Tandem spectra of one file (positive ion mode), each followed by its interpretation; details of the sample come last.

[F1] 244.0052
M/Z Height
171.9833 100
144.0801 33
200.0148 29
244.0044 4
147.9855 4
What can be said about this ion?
Neutral losses: CO2 to 200.0148. Retention 1210 s.

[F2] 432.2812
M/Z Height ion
89.0599 100 C4H9O2+ from *CCOCCO
133.0857 71 C6H13O3+ from *CCOCCOCCO
45.0341 52 C2H5O+
177.1114 16 C8H17O4+ from *CCOCCOCCOCCO
415.2526 11 C18H39O10+
87.0440 4 C4H7O2+
221.1375 3
131.0696 2
Identity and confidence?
Likely Nonaethylene glycol, OCCOCCOCCOCCOCCOCCOCCOCCOCCO (C18H38O10, [M+NH4]+). Likely class: Organooxygen compounds. Retention 1097 s.
Chance of each structure for C18H38O10 [M+NH4]+: Nonaethylene glycol, OCCOCCOCCOCCOCCOCCOCCOCCOCCO: 86%; not listed: 14%

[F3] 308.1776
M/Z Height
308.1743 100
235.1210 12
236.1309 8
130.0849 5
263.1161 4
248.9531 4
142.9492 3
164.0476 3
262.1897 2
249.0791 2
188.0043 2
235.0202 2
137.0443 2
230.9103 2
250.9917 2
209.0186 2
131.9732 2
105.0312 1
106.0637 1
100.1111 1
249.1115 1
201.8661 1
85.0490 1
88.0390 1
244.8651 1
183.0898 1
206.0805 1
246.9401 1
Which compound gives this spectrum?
Fragments with one fitting formula: 100.1111 C6H14N+, 88.0390 C3H6NO2+. Retention 1149 s.

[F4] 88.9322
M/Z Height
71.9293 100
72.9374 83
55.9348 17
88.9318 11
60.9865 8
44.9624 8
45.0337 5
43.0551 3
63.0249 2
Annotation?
Reads as inorganic or metal-containing ion. Retention 1187 s.

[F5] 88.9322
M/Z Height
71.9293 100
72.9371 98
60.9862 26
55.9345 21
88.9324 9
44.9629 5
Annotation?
Reads as inorganic or metal-containing ion. Retention 1218 s.

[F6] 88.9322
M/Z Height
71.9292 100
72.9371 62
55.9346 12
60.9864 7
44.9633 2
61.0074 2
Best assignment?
Reads as inorganic or metal-containing ion. Retention 1112 s.

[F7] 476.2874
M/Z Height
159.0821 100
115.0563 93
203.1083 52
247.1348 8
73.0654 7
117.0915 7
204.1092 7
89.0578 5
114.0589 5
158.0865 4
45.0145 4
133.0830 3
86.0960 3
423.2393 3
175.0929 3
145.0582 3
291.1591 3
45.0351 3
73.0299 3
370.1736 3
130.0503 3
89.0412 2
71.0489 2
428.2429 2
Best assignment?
Fragments with one fitting formula: 117.0915 C6H13O2+, 73.0654 C4H9O+. Retention 1100 s.

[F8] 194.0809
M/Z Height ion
93.0573 100 C6H7N+•
108.0811 92 C7H10N+
120.0446 64 C7H6NO+
118.0651 53 C8H8N+
59.0130 39 C2H3O2+
135.0449 37
162.0538 32 C9H8NO2+
43.0181 23 C2H3O+
77.0388 23 C6H5+
92.0505 17
152.0703 14 C8H10NO2+
65.0394 11 C5H5+
58.0659 11 C3H8N+
134.0611 11
107.0479 9
56.0209 9
104.9563 9
93.0349 8
121.0307 7
57.0705 6 C4H9+
150.0913 6 C9H12NO+
106.0660 6
152.8991 5
59.0722 5
67.0524 3
86.0699 3
83.0597 3
51.0210 2
Which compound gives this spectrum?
Tentatively methyl 4-acetamidobenzoate, COC(=O)c1ccc(NC(C)=O)cc1 (C10H11NO3, [M+H]+). Likely class: Benzene and substituted derivatives. Retention 1113 s.
Chance of each structure for C10H11NO3 [M+H]+: methyl 4-acetamidobenzoate, COC(=O)c1ccc(NC(C)=O)cc1: 68%; not listed: 32%

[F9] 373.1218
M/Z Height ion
373.1210 100 C19H21N2O4S+ precursor
355.1100 49 C19H19N2O3S+
150.0909 34 C9H12NO+ from *CCc1ccc(C(C)O)cn1
132.0804 14 C9H10N+
151.0979 7 C9H13NO+•
356.1125 4
133.0874 2
Annotation?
Likely Hydroxypioglitazone, CC(O)c1ccc(CCOc2ccc(CC3SC(=O)NC3=O)cc2)nc1 (C19H20N2O4S, [M+H]+). Retention 1113 s.
Chance of each structure for C19H20N2O4S [M+H]+: Hydroxypioglitazone, CC(O)c1ccc(CCOc2ccc(CC3SC(=O)NC3=O)cc2)nc1: 84%; CCc1ccc(C(O)COc2ccc(CC3SC(=O)NC3=O)cc2)nc1: 6%; not listed: 10%

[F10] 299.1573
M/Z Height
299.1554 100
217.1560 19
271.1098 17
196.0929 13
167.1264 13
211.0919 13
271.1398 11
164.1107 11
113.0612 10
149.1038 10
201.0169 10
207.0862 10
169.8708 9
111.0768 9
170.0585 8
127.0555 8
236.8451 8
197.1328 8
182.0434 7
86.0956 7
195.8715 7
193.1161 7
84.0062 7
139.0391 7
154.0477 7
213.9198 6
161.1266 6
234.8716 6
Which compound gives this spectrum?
Fragments with one fitting formula: 86.0956 C5H12N+. Retention 1139 s.

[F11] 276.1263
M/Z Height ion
212.1094 100 C11H18NOS+
154.1222 82 C9H16NO+
132.0117 67 C4H6NO2S+
109.1010 58 C8H13+
93.0701 54 C7H9+
86.0059 54 C3H4NS+
97.0104 54 C5H5S+
56.0498 53 C3H6N+
276.1259 45 C12H22NO4S+ precursor
86.9898 38 C3H3OS+
230.1197 35 C11H20NO2S+
172.1331 31 C9H18NO2+
67.0547 31 C5H7+
135.0793 25 C9H11O+
58.9952 20 C2H3S+
91.0549 20 C7H7+
151.0572 19 C9H11S+
177.0725 18 C11H13S+
119.0853 16 C9H11+
258.1140 16
76.0217 15 C2H6NS+
137.0960 14 C9H13O+
95.0852 14 C7H11+
213.0927 13
223.0770 13
155.1055 13 C9H15O2+
195.0847 11
55.0541 11 C4H7+
Best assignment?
Tentatively 2-(7-carboxyheptyl)-1,3-thiazolidine-4-carboxylic acid, O=C(O)CCCCCCCC1NC(C(=O)O)CS1 (C12H21NO4S, [M+H]+). Retention 1131 s.
Chance of each structure for C12H21NO4S [M+H]+: 2-(7-carboxyheptyl)-1,3-thiazolidine-4-carboxylic acid, O=C(O)CCCCCCCC1NC(C(=O)O)CS1: 67%; not listed: 33%

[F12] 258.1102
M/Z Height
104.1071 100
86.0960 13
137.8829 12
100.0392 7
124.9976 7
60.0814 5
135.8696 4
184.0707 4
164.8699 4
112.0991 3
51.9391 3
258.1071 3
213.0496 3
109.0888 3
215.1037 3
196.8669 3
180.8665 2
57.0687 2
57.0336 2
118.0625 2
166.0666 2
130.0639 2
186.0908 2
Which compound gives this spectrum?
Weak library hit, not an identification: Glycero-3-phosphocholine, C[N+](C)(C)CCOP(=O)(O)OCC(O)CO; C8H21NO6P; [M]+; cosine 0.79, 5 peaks. Formula candidates: C8H21NO6P+, score 0.38. Fragments with one fitting formula: 104.1071 C5H14NO+, 100.0392 C4H6NO2+, 86.0960 C5H12N+, 60.0814 C3H10N+. Retention 1116 s.

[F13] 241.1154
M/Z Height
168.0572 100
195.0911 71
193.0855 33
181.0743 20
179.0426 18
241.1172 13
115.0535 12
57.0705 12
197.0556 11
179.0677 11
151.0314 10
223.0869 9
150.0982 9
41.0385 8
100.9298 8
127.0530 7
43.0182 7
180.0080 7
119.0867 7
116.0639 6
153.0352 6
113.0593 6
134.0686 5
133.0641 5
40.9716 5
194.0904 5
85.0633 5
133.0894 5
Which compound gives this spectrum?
Fragments with one fitting formula: 113.0593 C6H9O2+, 57.0705 C4H9+, 43.0182 C2H3O+, 41.0385 C3H5+. Retention 1189 s.

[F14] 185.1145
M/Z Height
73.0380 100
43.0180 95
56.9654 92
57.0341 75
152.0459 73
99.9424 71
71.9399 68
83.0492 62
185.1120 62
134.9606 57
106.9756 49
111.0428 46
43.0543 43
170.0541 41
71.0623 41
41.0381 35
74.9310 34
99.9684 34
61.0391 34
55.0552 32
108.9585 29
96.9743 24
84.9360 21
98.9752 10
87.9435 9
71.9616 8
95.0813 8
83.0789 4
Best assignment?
Fragments with one fitting formula: 43.0543 C3H7+. Retention 1159 s.

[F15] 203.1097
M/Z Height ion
55.0542 100 C4H7+
97.1012 48 C7H13+
83.0848 46 C6H11+
69.0188 36
79.0539 28 C6H7+
55.0186 28 C3H3O+
95.0843 21
115.0540 20
157.1024 17
170.1084 17
61.0103 17 C2H5S+
146.0487 15
128.8702 14
159.0781 13
142.8626 13
140.9144 13
185.0582 11
56.0489 11
143.1033 11
100.1114 11
123.0428 10
44.0497 10
71.0467 9
125.0958 8 C8H13O+
54.9378 8
45.0519 8
103.0110 8
161.0693 7
Best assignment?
Tentative composition C10H19O2S+. Retention 1216 s.

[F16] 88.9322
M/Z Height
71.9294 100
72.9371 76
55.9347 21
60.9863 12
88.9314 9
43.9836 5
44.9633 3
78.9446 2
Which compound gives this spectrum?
Reads as inorganic or metal-containing ion. Retention 1148 s.

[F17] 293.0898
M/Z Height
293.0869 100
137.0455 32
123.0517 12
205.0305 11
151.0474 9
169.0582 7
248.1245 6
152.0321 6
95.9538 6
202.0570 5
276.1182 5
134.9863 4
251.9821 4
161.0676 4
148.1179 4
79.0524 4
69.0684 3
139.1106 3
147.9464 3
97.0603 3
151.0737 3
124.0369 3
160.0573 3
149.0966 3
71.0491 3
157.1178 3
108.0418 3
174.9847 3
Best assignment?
Fragments with one fitting formula: 137.0455 C5H5N4O+, 71.0491 C4H7O+. Retention 1202 s.

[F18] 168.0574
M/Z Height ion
168.0573 100 C9H11ClN+ precursor
116.0617 84 C9H8+•
115.0545 71
151.0311 20 C9H8Cl+
56.0498 16 C3H6N+
133.0878 16
132.0810 9 C9H10N+
83.0489 9
90.9710 9
153.0316 8
42.0334 8 C2H4N+
82.9576 7
127.0280 7
49.9446 6
91.9788 6
94.9426 6
84.9579 4
118.0617 4
81.0572 4
108.0782 3
132.9043 3
97.9686 3
111.0399 3
84.9367 2
117.0569 2
Annotation?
C9H11ClN+; most likely C9H10ClN as [M+H]+. No structure assigned. Retention 1127 s.

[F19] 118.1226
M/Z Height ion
59.0732 100
58.0654 84 C3H8N+
44.0499 24 C2H6N+
72.0808 22 C4H10N+
72.9364 17
45.0340 15 C2H5O+
118.1219 12 C6H16NO+ precursor
100.1128 11 C6H14N+
71.9285 7
55.0544 7 C4H7+
67.9349 7
74.0965 6 C4H12N+
91.0537 4
83.9277 3
68.9351 2
70.0644 2
74.0597 2
Which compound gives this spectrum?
Likely N,N-Diethylethanolamine, CCN(CC)CCO (C6H15NO, [M+H]+). Retention 1119 s.
Chance of each structure for C6H15NO [M+H]+: N,N-Diethylethanolamine, CCN(CC)CCO: 78%; not listed: 22%

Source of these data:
Species: Homo sapiens
Mass spectrometer: 6545 Q-TOF LC/MS
Project: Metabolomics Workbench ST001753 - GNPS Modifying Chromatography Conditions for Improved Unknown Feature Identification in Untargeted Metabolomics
